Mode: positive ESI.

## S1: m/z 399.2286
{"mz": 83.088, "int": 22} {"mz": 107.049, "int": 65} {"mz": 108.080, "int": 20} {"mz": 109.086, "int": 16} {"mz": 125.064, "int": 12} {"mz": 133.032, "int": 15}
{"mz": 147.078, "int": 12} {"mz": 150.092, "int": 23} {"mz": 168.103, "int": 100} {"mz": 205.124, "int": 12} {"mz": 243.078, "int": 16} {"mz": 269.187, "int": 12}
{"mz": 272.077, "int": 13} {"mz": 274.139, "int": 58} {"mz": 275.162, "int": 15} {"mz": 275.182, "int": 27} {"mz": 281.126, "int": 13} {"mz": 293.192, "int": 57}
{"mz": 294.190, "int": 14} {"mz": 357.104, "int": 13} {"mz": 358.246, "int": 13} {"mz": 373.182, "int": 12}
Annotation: Low-mass fragments fit 150.092 C9H12NO+, 108.080 C7H10N+. No confident formula. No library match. RT = 184 s

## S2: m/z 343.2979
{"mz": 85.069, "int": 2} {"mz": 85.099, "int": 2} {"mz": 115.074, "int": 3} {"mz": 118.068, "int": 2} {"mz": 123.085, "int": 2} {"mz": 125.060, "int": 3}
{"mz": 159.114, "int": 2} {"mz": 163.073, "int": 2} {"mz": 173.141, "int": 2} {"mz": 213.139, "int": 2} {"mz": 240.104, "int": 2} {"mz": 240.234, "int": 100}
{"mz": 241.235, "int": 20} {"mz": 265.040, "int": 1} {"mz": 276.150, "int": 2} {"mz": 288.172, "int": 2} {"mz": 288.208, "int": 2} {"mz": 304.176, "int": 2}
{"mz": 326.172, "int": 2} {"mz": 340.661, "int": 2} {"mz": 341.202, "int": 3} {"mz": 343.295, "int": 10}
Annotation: Composition C19H39N2O3+; not identified further. This scan alone may not settle the call. RT = 208 s

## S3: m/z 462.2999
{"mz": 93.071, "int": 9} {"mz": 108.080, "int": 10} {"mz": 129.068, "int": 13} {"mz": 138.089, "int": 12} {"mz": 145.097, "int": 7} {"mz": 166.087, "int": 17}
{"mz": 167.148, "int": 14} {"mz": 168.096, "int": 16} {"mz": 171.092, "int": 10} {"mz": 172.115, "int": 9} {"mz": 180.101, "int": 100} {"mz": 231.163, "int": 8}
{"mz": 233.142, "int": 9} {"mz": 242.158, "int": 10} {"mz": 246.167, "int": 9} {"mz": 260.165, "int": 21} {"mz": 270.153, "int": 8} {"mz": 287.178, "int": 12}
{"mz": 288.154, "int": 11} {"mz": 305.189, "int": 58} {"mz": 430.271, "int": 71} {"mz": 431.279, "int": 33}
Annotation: Low-mass fragments fit 145.097 C6H13N2O2+, 93.071 C7H9+. No confident formula. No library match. RT = 189 s

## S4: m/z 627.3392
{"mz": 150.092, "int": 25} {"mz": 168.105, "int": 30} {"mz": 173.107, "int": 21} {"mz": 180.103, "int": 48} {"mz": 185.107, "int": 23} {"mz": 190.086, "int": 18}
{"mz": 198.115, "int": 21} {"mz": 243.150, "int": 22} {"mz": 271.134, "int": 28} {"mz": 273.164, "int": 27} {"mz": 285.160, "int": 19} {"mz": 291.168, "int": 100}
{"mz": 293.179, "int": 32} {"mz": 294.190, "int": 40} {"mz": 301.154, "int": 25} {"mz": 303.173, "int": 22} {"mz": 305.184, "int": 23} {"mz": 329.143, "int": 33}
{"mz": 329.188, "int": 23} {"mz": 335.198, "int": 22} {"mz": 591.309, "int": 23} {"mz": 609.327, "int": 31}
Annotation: Ion C33H47N4O8+, likely [M+H]+ of C33H46N4O8; structure open. Likely class: Tetrapyrroles and derivatives. This scan alone may not settle the call. (p = 0.87). RT = 179 s.
Peak assignments: 150.092 C9H12NO+; 173.107 C11H13N2+; 185.107 C12H13N2+; 190.086 C11H12NO2+; 198.115 C13H14N2+•; 243.150 C15H19N2O+; 271.134 C17H19O3+; 273.164 C21H21+; 285.160 C17H21N2O2+; 294.190 C13H28NO6+; 301.154 C17H21N2O3+; 303.173 C22H23O+; 329.143 C22H19NO2+•; 335.198 C18H27N2O4+; 609.327 C33H45N4O7+ loss of H2O

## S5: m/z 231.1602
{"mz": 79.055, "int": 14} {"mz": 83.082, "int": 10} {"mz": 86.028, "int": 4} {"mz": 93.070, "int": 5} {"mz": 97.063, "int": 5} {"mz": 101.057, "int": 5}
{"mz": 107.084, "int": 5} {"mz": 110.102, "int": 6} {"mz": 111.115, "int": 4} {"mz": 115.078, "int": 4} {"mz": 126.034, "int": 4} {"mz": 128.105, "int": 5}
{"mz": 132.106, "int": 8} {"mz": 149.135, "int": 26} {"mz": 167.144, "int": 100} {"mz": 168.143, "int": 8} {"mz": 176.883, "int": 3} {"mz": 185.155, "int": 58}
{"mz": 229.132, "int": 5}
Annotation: Ion C12H23O4+, likely [M+H]+ of C12H22O4; structure open. This scan alone may not settle the call. (p = 0.91). RT = 190 s.
Peak assignments: 79.055 C6H7+; 93.070 C7H9+; 167.144 C11H19O+ loss of CH2O2 + H2O

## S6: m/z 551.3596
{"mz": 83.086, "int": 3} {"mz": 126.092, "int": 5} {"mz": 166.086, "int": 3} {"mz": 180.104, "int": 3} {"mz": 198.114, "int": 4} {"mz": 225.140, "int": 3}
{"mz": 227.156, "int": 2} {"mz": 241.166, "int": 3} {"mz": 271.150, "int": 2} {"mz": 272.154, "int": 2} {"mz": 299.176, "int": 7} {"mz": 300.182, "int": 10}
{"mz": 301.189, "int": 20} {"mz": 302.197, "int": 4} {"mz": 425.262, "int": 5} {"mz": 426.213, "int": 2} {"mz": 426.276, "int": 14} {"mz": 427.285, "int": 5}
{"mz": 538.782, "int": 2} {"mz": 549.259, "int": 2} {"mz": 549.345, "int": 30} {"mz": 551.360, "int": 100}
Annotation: Low-mass fragments fit 126.092 C7H12NO+, 83.086 C6H11+. No confident formula. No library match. RT = 185 s
